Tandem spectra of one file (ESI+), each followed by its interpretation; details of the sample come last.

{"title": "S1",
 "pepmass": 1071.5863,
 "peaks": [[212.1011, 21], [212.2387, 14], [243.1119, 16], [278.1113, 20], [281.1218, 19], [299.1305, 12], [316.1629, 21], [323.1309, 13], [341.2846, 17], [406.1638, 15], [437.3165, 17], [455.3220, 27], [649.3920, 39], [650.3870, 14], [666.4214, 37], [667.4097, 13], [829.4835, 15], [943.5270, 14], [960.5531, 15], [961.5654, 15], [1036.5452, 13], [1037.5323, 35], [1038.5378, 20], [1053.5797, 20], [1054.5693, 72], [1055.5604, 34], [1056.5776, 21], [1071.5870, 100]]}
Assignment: Neutral losses: NH3 to 1054.5693, H2O to 1053.5797. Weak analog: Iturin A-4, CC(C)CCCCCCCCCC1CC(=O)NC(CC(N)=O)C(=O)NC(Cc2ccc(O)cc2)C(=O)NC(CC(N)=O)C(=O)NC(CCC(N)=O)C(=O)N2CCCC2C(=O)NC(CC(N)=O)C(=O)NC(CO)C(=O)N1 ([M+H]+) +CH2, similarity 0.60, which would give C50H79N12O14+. RT = 5.0 min

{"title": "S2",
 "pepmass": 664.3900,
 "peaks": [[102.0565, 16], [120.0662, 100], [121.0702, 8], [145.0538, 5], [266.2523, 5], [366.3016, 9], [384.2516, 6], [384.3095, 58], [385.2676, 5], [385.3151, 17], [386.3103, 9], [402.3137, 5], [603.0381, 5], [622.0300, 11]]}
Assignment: By mass alone: 120.0662 C4H10NO3+, 102.0565 C4H8NO2+. RT = 5.0 min

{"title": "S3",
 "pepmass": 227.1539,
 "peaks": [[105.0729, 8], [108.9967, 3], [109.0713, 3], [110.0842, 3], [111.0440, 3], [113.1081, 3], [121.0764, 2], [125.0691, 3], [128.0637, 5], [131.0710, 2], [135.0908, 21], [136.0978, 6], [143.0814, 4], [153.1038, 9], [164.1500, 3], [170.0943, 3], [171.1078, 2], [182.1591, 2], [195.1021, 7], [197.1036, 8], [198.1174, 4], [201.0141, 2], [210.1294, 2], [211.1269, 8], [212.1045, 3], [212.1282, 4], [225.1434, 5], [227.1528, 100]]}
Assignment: Ion C15H19N2+, likely [M+H]+ of C15H18N2; structure open. RT = 5.0 min

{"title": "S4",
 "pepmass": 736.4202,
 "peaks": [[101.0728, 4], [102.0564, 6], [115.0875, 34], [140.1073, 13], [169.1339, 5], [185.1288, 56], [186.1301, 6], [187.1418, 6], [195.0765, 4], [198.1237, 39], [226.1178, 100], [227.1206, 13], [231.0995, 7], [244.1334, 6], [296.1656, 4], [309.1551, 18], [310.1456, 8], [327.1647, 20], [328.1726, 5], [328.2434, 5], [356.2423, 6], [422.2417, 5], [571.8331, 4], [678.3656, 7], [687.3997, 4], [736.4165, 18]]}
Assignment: By mass alone: 115.0875 C5H11N2O+, 102.0564 C4H8NO2+. RT = 5.2 min

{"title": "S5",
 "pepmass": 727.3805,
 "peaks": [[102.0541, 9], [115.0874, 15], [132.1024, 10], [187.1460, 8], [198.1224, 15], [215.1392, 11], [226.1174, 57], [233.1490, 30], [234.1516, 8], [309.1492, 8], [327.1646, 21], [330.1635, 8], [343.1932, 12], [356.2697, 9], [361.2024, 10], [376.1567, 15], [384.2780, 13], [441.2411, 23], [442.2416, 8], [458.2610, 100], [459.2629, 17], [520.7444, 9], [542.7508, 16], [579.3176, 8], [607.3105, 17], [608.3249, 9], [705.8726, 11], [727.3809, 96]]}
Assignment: By mass alone: 115.0874 C5H11N2O+, 102.0541 C4H8NO2+. RT = 5.3 min

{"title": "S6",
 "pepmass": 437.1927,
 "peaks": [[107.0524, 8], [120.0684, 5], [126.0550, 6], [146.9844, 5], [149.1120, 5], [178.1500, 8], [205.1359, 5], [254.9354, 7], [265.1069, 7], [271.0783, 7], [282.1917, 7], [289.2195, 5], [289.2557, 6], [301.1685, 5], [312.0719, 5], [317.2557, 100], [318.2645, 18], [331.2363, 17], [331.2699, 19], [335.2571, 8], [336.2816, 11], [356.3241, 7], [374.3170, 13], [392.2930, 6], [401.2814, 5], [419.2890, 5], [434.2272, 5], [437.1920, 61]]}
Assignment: Best ion formula, uncertain: C24H30NaO6+. This ion alone may not settle the call. Much of the strong signal is not assigned to this ion. RT = 5.4 min

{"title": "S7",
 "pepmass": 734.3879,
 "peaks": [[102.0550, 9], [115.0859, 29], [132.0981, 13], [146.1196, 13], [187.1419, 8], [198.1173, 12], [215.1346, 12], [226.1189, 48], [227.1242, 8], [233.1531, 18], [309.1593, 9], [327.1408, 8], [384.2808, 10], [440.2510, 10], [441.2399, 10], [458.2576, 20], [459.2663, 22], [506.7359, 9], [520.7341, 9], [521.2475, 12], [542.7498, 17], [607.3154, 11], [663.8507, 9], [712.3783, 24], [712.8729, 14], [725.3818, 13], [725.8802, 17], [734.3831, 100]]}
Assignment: By mass alone: 115.0859 C5H11N2O+, 102.0550 C4H8NO2+. RT = 5.5 min

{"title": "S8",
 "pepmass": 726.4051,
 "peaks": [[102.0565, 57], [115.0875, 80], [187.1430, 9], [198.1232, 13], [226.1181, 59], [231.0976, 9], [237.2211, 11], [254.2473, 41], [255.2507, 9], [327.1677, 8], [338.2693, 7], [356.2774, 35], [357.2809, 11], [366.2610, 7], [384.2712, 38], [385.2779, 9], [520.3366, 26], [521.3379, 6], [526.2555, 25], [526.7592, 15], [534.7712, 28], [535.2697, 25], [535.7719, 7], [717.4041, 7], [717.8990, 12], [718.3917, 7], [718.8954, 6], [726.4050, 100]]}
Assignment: By mass alone: 115.0875 C5H11N2O+, 102.0565 C4H8NO2+. RT = 5.5 min

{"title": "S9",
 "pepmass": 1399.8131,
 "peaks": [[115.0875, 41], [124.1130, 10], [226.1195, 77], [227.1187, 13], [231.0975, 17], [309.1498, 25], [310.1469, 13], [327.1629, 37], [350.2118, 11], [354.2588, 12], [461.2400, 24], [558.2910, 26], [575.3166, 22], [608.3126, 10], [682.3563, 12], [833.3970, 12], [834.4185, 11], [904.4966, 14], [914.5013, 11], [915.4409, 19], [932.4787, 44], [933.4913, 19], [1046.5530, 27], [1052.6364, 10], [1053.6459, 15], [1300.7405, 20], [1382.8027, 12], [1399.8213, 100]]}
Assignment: By mass alone: 124.1130 C8H14N+, 115.0875 C5H11N2O+. RT = 5.6 min

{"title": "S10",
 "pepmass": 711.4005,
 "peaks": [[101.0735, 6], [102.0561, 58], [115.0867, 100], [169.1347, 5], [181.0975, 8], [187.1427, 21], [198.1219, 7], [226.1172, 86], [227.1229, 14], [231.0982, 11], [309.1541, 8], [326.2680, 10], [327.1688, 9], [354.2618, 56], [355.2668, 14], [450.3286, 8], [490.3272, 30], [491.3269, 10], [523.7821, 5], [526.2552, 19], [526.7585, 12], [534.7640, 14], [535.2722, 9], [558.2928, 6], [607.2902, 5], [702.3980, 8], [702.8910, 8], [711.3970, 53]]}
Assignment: By mass alone: 115.0867 C5H11N2O+, 102.0561 C4H8NO2+. RT = 5.6 min

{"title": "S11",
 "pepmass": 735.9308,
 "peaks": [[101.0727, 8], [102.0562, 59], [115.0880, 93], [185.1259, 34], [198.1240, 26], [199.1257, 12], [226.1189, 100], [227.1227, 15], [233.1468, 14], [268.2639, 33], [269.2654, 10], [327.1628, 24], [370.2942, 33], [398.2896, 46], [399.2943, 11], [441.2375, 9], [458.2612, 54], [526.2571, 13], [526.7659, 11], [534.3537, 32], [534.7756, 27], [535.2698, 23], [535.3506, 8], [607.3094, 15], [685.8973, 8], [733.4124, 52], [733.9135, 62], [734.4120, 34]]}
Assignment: By mass alone: 115.0880 C5H11N2O+, 102.0562 C4H8NO2+. RT = 5.7 min

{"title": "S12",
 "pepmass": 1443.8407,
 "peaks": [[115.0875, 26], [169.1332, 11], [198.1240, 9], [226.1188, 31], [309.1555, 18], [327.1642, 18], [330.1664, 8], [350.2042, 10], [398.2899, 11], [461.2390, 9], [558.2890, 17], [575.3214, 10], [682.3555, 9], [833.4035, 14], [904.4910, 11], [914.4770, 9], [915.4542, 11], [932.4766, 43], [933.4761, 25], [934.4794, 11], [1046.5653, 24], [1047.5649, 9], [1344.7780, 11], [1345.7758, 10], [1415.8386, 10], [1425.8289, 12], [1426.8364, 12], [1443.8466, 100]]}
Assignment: [M+H]+ of C69H114N14O19; a weak lead is Lyngbyacyclamide A, CCCCCCCC1CC(=O)NC(C(C)C)C(=O)NC(C(O)C(C)C)C(=O)NC(CCO)C(=O)NC(CC(C)C)C(=O)NC(CCC(N)=O)C(=O)N(C)C(C(C)CC)C(=O)NC(C(O)C(N)=O)C(=O)NC(C(C)O)C(=O)N2CCCC2C(=O)NC(Cc2ccccc2)C(=O)NC(C(C)O)C(=O)N1 or something close to it. RT = 5.7 min.
Peak formulas, by exact mass: 1443.8466: precursor | 1425.8289: C69H113N14O18+ (loss of H2O) | 226.1188: C10H16N3O3+ | 198.1240: C9H16N3O2+ | 169.1332: C9H17N2O+ | 115.0875: C5H11N2O+

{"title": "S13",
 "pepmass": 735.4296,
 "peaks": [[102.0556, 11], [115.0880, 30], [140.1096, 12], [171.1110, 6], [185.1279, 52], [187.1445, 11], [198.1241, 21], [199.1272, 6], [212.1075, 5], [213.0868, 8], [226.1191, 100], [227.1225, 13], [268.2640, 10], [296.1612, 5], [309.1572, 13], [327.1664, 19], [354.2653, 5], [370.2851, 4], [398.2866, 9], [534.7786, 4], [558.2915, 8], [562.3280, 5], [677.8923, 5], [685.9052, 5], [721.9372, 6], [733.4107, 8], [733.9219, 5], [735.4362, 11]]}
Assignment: By mass alone: 115.0880 C5H11N2O+, 102.0556 C4H8NO2+. RT = 5.8 min

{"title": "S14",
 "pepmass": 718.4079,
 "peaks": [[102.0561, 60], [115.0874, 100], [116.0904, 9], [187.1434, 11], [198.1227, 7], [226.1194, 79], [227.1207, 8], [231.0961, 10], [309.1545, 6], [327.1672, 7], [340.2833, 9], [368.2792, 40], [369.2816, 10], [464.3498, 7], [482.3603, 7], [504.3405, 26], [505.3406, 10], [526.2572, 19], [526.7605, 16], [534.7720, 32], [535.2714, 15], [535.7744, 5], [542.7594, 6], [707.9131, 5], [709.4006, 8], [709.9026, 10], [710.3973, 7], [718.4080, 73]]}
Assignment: By mass alone: 115.0874 C5H11N2O+, 102.0561 C4H8NO2+. RT = 5.8 min

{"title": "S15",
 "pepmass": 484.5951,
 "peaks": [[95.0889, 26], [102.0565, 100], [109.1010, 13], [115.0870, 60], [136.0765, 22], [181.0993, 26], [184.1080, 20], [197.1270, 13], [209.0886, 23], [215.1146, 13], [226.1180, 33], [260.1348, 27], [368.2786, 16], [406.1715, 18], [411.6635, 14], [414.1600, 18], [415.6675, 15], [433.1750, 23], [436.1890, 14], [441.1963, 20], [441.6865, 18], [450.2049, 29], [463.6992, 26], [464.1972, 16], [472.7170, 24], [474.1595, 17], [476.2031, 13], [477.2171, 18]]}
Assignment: By mass alone: 115.0870 C5H11N2O+, 102.0565 C4H8NO2+. RT = 5.9 min

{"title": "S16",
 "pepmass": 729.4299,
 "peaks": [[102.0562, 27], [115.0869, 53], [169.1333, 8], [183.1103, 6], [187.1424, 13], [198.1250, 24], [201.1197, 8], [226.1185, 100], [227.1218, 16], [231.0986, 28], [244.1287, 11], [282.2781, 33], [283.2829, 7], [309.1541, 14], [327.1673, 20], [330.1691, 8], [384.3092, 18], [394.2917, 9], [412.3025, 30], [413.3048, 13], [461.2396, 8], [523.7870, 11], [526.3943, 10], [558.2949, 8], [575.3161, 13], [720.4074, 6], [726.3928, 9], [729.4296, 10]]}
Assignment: By mass alone: 115.0869 C5H11N2O+, 102.0562 C4H8NO2+. RT = 5.9 min

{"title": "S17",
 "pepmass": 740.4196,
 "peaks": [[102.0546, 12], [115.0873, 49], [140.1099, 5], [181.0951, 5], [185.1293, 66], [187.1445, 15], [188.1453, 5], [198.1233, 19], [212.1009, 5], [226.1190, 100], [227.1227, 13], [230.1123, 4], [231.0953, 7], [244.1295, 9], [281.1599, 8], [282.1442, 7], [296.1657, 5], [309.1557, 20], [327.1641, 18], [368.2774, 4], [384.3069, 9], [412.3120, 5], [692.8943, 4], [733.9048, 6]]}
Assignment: By mass alone: 115.0873 C5H11N2O+, 102.0546 C4H8NO2+. RT = 5.9 min

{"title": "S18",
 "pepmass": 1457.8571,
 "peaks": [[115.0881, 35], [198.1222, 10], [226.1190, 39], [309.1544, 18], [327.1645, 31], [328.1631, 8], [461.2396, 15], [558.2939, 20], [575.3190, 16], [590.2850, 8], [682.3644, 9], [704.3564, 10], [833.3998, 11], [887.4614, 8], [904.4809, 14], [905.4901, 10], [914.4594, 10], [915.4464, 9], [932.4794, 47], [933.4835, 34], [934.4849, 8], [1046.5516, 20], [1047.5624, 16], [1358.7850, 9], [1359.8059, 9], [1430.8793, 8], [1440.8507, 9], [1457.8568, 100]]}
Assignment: By mass alone: 115.0881 C5H11N2O+. RT = 5.9 min

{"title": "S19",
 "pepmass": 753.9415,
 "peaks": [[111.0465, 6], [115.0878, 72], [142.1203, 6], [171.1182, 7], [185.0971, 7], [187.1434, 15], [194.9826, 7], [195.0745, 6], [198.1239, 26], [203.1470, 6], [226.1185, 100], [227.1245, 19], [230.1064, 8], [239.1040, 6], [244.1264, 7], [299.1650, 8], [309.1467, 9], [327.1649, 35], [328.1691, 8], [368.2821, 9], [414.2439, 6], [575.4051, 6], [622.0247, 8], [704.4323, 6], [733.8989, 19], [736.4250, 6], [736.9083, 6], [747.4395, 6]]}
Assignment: By mass alone: 171.1182 C13H15+, 115.0878 C5H11N2O+. RT = 6.0 min

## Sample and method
Organism: Bacillus subtilis
Mass spectrometer: maXis
Strain: EA-CB0015
Genotype: morphotype T
Dataset: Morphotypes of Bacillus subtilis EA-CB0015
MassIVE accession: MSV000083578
